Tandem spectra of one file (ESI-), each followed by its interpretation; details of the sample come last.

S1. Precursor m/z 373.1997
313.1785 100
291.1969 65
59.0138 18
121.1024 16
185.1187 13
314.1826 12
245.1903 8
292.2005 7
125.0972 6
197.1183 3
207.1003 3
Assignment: Neutral losses: C2H4O2 to 313.1785. Fragments with one fitting formula: 125.0972 C8H13O-, 121.1024 C9H13-, 59.0138 C2H3O2-. Energy setting: 27.5.

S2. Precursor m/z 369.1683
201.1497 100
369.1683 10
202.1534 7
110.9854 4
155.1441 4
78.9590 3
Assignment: Tentative formulas, best first: C15H30O8P- (79% of fragment height). Energy setting: 27.5.

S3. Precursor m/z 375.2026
59.0139 100 C2H3O2-
74.0248 21
116.0355 15
116.0508 11
96.9600 7
71.0139 6 C3H3O2-
89.0247 5 C3H5O3-
333.1429 4
117.0541 4
360.0487 3
98.0247 3
Assignment: Ion C18H31O8-, likely [M-H]- of C18H32O8; structure open. Confidence 0.83. Energy setting: 27.5.

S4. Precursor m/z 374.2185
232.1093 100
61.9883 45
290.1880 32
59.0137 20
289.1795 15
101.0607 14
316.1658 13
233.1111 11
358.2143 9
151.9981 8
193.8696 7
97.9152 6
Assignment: Fragments with one fitting formula: 101.0607 C5H9O2-, 59.0137 C2H3O2-. Energy setting: 27.5.

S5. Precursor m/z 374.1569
243.0621 100 C9H11N2O6-
130.0874 90 C6H12NO2-
110.0248 57 C5H4NO2-
200.0567 22 C8H10NO5-
111.0201 16 C4H3N2O2-
82.0298 11 C4H4NO-
244.0650 8
69.9264 8
152.0354 7 C7H6NO3-
140.0350 5 C6H6NO3-
69.9305 5
153.0307 5 C6H5N2O3-
66.0350 5 C4H4N-
131.0907 4
122.0249 3
Assignment: Ion formula probably C15H24N3O8-. Confidence 0.51. Energy setting: 27.5.

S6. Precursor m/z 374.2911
59.0138 100 C2H3O2-
Assignment: Ion C20H40NO5-, likely [M-H]- of C20H41NO5; structure open. Confidence 0.73. Energy setting: 27.5.

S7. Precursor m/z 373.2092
373.2094 100 precursor
257.1984 84 C12H25N4O2-
115.0038 51 C4H3O4-
258.1812 45
88.0405 44 C3H6NO2-
71.0139 36 C3H3O2-
61.9883 23
132.0304 20 C4H6NO4-
130.0876 19 C6H12NO2-
329.2200 16 C15H29N4O4- loss of CO2
144.1144 12 C6H14N3O-
240.1718 10 C12H22N3O2-
129.1035 10 C6H13N2O-
243.0623 9 C9H11N2O6-
214.1922 5 C11H24N3O-
212.1770 5 C11H22N3O-
338.1729 5 C16H24N3O5- loss of H2O + NH3
355.1984 4
239.1877 4 C12H23N4O-
214.9877 4
259.1847 3
157.1343 3
145.0989 3
Assignment: Ion formula probably C16H29N4O6-. Confidence 0.89. Energy setting: 27.5.

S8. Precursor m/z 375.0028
258.9916 100 C9H7O7S-
161.0245 71 C9H5O3-
215.0020 70 C8H7O5S-
375.0027 48 precursor
135.0452 30 C8H7O2-
240.9813 20 C9H5O6S-
79.9574 13
115.0038 11 C4H3O4-
80.9653 10 HO3S-
133.0144 9 C4H5O5-
133.0296 7 C8H5O2-
71.0140 6 C3H3O2-
259.9948 6
162.0279 5
59.0138 4 C2H3O2-
107.0503 4
216.0045 3
Assignment: Ion C13H11O11S-, likely [M-H]- of C13H12O11S; structure open. Class: Cinnamic acids and derivatives. Confidence 0.83. Energy setting: 27.5.

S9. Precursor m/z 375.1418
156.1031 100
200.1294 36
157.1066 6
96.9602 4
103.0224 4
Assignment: Tentative formulas, best first: C16H27N2O4S2- (88% of fragment height). If right, neutral C16H28N2O4S2, [M-H]-. Under C16H27N2O4S2-: main product ions: 200.1294 C10H18NO3-, 156.1031 C8H14NO2-. Energy setting: 27.5.

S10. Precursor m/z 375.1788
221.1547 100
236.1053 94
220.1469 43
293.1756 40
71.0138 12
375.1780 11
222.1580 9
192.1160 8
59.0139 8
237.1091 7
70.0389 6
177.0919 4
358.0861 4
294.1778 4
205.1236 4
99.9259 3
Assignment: Fragments with one fitting formula: 71.0138 C3H3O2-, 59.0139 C2H3O2-. Energy setting: 27.5.

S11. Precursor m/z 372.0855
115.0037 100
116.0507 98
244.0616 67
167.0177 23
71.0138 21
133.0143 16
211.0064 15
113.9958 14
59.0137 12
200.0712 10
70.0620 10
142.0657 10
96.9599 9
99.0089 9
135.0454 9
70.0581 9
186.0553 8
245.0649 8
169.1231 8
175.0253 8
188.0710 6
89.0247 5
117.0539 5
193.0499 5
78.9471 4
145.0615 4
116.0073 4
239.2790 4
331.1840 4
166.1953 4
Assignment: Fragments with one fitting formula: 116.0507 C8H6N-, 115.0037 C4H3O4-, 99.0089 C4H3O3-, 89.0247 C3H5O3-, 71.0138 C3H3O2-, 59.0137 C2H3O2-. Energy setting: 27.5.

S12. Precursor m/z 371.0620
209.0303 100 C6H9O8-
85.0296 68 C4H5O2-
191.0198 25 C6H7O7-
71.0139 10 C3H3O2-
57.0346 7 C3H5O-
59.0138 7 C2H3O2-
129.0194 6 C5H5O4-
89.0244 5 C3H5O3-
133.0142 5 C4H5O5-
210.0334 5
111.0092 4 C5H3O3-
147.0299 4 C5H7O5-
Assignment: [M-H]- of C15H16O11; best candidate, uncertain: 2-O-caffeoylglucaric acid, O=C(C=Cc1ccc(O)c(O)c1)OC(C(=O)O)C(O)C(O)C(O)C(=O)O. Class: Organooxygen compounds. Confidence 0.66. Energy setting: 27.5.
Possible structures for C15H16O11 [M-H]- (probability): 2-O-caffeoylglucaric acid, O=C(C=Cc1ccc(O)c(O)c1)OC(C(=O)O)C(O)C(O)C(O)C(=O)O, p=66%; O=C(C=Cc1ccc(O)c(O)c1)OC(=O)C(O)C(O)C(O)C(O)C(=O)O, p=7%; other, p=27%

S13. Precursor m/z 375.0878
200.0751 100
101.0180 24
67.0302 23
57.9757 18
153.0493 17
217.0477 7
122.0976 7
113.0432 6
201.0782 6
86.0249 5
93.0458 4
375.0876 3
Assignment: Tentative formulas, best first: C15H15N6O4S- (93% of fragment height). Fragments with one fitting formula: 122.0976 C8H12N-, 67.0302 C3H3N2-. Energy setting: 27.5.

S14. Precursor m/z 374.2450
374.2448 100 precursor
232.1092 10 C12H14N3O2-
290.1876 3 C16H24N3O2- loss of C5H8O
316.1675 2 C17H22N3O3- loss of C4H10
59.0138 2 C2H3O2-
289.1793 2
101.0609 1 C5H9O2-
358.2121 1
233.1125 1
189.1037 1 C11H13N2O-
124.0769 1 C7H10NO-
Assignment: Ion C21H32N3O3-, likely [M-H]- of C21H33N3O3; structure open. Class: Benzene and substituted derivatives. Confidence 0.80. Energy setting: 27.5.
Possible structures for C21H33N3O3 [M-H]- (probability): CC(C)(C)C(=O)Nc1cc(NC(=O)C(C)(C)C)cc(NC(=O)C(C)(C)C)c1, p=47%; CC(C)(C)C(=O)Nc1ccc(NC(=O)C(C)(C)C)c(NC(=O)C(C)(C)C)c1, p=4%; N-[3,5-bis(2-methylbutanoylamino)phenyl]-2-methylbutanamide, CCC(C)C(=O)Nc1cc(NC(=O)C(C)CC)cc(NC(=O)C(C)CC)c1, p=4%; other, p=45%

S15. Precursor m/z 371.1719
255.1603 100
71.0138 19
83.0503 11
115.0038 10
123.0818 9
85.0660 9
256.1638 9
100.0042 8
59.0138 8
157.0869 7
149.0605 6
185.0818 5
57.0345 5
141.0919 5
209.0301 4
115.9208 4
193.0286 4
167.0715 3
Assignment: Tentative formulas, best first: C18H27O8- (63% of fragment height). Fragments with one fitting formula: 123.0818 C8H11O-, 115.0038 C4H3O4-, 100.0042 C3H2NO3-, 85.0660 C5H9O-, 83.0503 C5H7O-, 71.0138 C3H3O2-, 59.0138 C2H3O2-. Energy setting: 27.5.

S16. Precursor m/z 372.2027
61.9883 100
59.0138 35 C2H3O2-
251.6013 19
178.5344 17
121.5070 16
119.6703 15
51.9707 14
Assignment: Ion formula C18H30NO7-; adduct and structure open. Confidence 0.92. Energy setting: 27.5.

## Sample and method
Species named by the depositors: Raphanus sativus
Mass spectrometer: Q Exactive
Study: Reference metabolome of Raphanus sativus, several tissues, redundant spectra removed
